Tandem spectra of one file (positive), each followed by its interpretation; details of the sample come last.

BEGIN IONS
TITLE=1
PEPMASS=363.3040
79.055 6 C6H7+
81.070 8 C6H9+
91.054 11 C7H7+
93.071 10 C7H9+
95.086 17 C7H11+
105.070 22 C8H9+
107.086 17 C8H11+
109.101 10 C8H13+
119.086 18 C9H11+
121.101 11 C9H13+
131.085 15 C10H11+
133.101 16 C10H13+
143.085 8 C11H11+
145.101 15 C11H13+
147.117 11 C11H15+
155.086 7
157.101 35 C12H13+
159.117 16 C12H15+
173.133 9 C13H17+
177.092 7
183.117 13 C14H15+
197.132 15 C15H17+
211.149 13 C16H19+
239.180 9 C18H23+
243.211 10 C18H27+
249.164 7 C19H21+
251.180 11 C19H23+
267.175 31
268.179 9
285.186 12
295.170 25
313.181 50
314.184 15
327.197 7
345.207 25
363.305 100 C27H39+ precursor
END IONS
Ion formula C27H39+; adduct and structure open. This scan alone may not settle the call. Confidence 0.93. It comes off at 630 s.

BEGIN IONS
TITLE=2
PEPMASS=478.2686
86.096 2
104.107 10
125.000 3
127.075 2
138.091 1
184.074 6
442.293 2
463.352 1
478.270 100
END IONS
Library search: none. No confident formula. Losses from the precursor: HCl to 442.293. Fragments with one fitting formula: 127.075 C7H11O2+, 104.107 C5H14NO+, 86.096 C5H12N+. Possible markers: 104.107 (choline). It comes off at 637 s.

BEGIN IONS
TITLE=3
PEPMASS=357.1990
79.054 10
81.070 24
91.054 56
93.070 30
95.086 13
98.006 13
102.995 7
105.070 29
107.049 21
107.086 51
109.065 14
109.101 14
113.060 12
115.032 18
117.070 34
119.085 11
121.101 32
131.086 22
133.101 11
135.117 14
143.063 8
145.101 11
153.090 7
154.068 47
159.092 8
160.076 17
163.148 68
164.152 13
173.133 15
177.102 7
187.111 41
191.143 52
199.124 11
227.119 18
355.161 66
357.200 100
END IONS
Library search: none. No confident formula. Fragments with one fitting formula: 173.133 C13H17+, 163.148 C12H19+, 145.101 C11H13+, 135.117 C10H15+, 133.101 C10H13+, 131.086 C10H11+, 121.101 C9H13+, 119.085 C9H11+, 117.070 C9H9+, 113.060 C6H9O2+, 109.101 C8H13+, 109.065 C7H9O+, 107.086 C8H11+, 107.049 C7H7O+, 105.070 C8H9+, 95.086 C7H11+, 93.070 C7H9+, 91.054 C7H7+, 81.070 C6H9+, 79.054 C6H7+. Possible markers: 91.054 (benzyl or tropylium). It comes off at 637 s.

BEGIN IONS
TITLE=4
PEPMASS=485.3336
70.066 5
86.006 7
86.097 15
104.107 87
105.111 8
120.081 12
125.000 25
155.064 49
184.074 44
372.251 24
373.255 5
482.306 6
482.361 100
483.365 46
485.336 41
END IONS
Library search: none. No confident formula. Fragments with one fitting formula: 120.081 C8H10N+, 104.107 C5H14NO+, 86.097 C5H12N+, 70.066 C4H8N+. Possible markers: 104.107 (choline). It comes off at 639 s.

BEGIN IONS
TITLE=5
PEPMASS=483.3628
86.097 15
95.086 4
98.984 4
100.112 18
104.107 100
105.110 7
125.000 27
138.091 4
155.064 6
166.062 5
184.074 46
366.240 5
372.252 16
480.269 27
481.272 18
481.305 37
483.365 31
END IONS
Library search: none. No confident formula. Fragments with one fitting formula: 104.107 C5H14NO+, 100.112 C6H14N+, 86.097 C5H12N+. Possible markers: 104.107 (choline). It comes off at 641 s.

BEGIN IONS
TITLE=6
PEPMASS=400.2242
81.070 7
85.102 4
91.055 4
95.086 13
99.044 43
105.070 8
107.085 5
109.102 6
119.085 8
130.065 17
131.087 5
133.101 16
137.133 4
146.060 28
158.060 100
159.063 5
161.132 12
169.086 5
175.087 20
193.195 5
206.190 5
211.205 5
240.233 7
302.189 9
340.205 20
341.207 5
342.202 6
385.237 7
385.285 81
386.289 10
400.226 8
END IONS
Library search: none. No confident formula. Fragments with one fitting formula: 169.086 C9H13O3+, 161.132 C12H17+, 133.101 C10H13+, 130.065 C9H8N+, 119.085 C9H11+, 109.102 C8H13+, 107.085 C8H11+, 105.070 C8H9+, 99.044 C5H7O2+, 95.086 C7H11+, 81.070 C6H9+. Possible markers: 130.065 (indole methylene). It comes off at 643 s.

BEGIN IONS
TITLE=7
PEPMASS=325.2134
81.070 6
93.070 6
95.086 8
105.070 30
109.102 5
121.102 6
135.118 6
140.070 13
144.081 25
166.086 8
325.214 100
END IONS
Ion formula C20H30NaO2+; adduct and structure open. This ion alone may not settle the call. It comes off at 647 s.

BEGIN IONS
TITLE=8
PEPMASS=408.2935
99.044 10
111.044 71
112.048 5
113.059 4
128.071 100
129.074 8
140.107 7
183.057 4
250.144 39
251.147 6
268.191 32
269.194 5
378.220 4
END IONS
Tentatively Ypaoamide B, COC(=CC(=O)N1C(=O)C=CC1CC(C)C)CCNC(=O)CCCCC(C)(C)C (C23H38N2O4, [M+H]+). Likely class: Carboxylic acids and derivatives. What was isolated is the M+1 isotope of that ion. Confidence 0.65. It comes off at 647 s.

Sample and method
Source: Callyspongia (sponge)
Study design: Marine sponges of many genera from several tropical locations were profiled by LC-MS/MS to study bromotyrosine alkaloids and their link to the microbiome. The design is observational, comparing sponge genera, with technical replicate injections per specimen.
Run details: material: frozen sponge tissue; setting: Solomon Islands; extract: dichloromethane-methanol (1:1); method: C18 reversed phase, positive ESI, Bruker ImpactII Qq-TOF
Study: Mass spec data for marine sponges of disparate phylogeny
